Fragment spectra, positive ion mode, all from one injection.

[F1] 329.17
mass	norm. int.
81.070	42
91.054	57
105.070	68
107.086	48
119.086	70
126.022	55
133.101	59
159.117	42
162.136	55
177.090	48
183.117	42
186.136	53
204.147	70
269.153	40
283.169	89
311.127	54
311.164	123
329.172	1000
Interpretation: Low-mass fragments fit 159.117 C12H15+, 119.086 C9H11+, 107.086 C8H11+, 105.070 C8H9+, 91.054 C7H7+, 81.070 C6H9+. Often a marker: 91.054 (benzyl or tropylium); isomers are possible. RT 7.7 min.

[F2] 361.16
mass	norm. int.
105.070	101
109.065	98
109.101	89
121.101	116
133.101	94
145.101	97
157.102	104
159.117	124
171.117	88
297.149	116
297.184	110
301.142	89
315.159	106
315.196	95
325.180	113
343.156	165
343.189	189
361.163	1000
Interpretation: Low-mass fragments fit 171.117 C13H15+, 159.117 C12H15+, 121.101 C9H13+, 109.101 C8H13+, 109.065 C7H9O+, 105.070 C8H9+. RT 7.7 min.

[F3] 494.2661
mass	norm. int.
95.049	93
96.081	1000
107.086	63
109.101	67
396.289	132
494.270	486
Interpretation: Low-mass fragments fit 109.101 C8H13+, 107.086 C8H11+, 96.081 C6H10N+, 95.049 C6H7O+. RT 7.7 min.

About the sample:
Source given for the study: environmental samples
MS platform: Q Exactive
Method: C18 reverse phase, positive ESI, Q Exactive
Latitude and longitude as deposited: 34.85 N, 121.41 W
Material: seawater dissolved organic matter
Extract: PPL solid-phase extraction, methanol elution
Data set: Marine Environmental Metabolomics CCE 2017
